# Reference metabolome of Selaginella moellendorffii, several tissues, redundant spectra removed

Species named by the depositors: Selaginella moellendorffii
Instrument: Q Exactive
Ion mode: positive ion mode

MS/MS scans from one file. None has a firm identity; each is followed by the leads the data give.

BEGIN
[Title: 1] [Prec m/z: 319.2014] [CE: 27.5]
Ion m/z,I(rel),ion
57.071,0.029,C4H9+
58.066,0.092,C3H8N+
59.074,0.034,
60.082,0.195,C3H10N+
82.066,0.030,C5H8N+
84.081,0.111,C5H10N+
91.055,0.058,C7H7+
103.055,0.109,C8H7+
105.070,0.115,C8H9+
110.060,0.037,C6H8NO+
117.070,0.025,C9H9+
128.071,0.085,C6H10NO2+ (C12H17NO lost)
131.049,0.371,C9H7O+ (C9H20N2O2 lost)
148.112,0.067,C10H14N+ (C8H13NO3 lost)
186.128,0.032,C13H16N+ (C5H11NO3 lost)
218.117,0.023,C13H16NO2+ (C5H11NO lost)
273.196,0.110,C17H25N2O+ (CH2O2 lost)
319.201,1.000,C18H27N2O3+ (precursor)
END
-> Ion formula probably C18H27N2O3+. Confidence 0.82.
Chance of each structure for C18H27N2O3 [M]+: C[N+](C)(C)C(Cc1ccccc1)C(=O)NC1(C(=O)O)CCCC1 (in silico) (0.19); something else (0.81)

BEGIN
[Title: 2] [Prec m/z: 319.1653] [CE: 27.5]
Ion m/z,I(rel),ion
70.066,0.034,C4H8N+
82.066,0.120,C5H8N+
84.082,0.176,C5H10N+
106.066,0.041,C7H8N+
108.081,0.071,C7H10N+
124.076,0.035,C7H10NO+ (C10H13NO3 lost)
190.086,0.088,C11H12NO2+ (C6H11NO2 lost)
206.081,0.117,C11H12NO3+ (C6H11NO lost)
222.112,0.094,C12H16NO3+ (C5H7NO lost)
232.097,0.116,C13H14NO3+ (C4H9NO lost)
245.165,0.055,C15H21N2O+ (C2H2O3 lost)
259.145,0.040,C15H19N2O2+ (C2H4O2 lost)
268.121,0.032,C16H16N2O2+•
273.160,0.064,C16H21N2O2+ (CH2O2 lost)
283.144,0.089,C17H19N2O2+ (2 H2O lost)
301.155,0.149,C17H21N2O3+ (H2O lost)
301.191,0.087,
319.165,1.000,C17H23N2O4+ (precursor)
END
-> Likely formula C17H22N2O4 ([M+H]+, ion C17H23N2O4+). Confidence 0.72.

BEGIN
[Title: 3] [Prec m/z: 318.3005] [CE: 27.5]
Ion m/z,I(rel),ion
56.050,0.081,C3H6N+
57.071,0.054,C4H9+
58.066,0.058,C3H8N+
60.045,0.056,C2H6NO+
68.050,0.006,
71.086,0.029,C5H11+
74.061,0.100,C3H8NO+
85.102,0.027,C6H13+
86.061,0.023,C4H8NO+
88.076,0.178,C4H10NO+
104.071,0.008,
118.087,0.071,C5H12NO2+
122.081,0.082,C4H12NO3+ (C14H28 lost)
256.264,0.009,
270.279,0.538,C17H36NO+ (CH4O2 lost)
300.289,0.038,
318.300,1.000,C18H40NO3+ (precursor)
END
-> Tentatively N,N-bis(2-hydroxyethyl)tetradecan-1-amine oxide, CCCCCCCCCCCCCC[N+]([O-])(CCO)CCO or a related isomer (C18H39NO3, [M+H]+). Confidence 0.68.
Chance of each structure for C18H39NO3 [M+H]+: N,N-bis(2-hydroxyethyl)tetradecan-1-amine oxide, CCCCCCCCCCCCCC[N+]([O-])(CCO)CCO (0.68); something else (0.32)
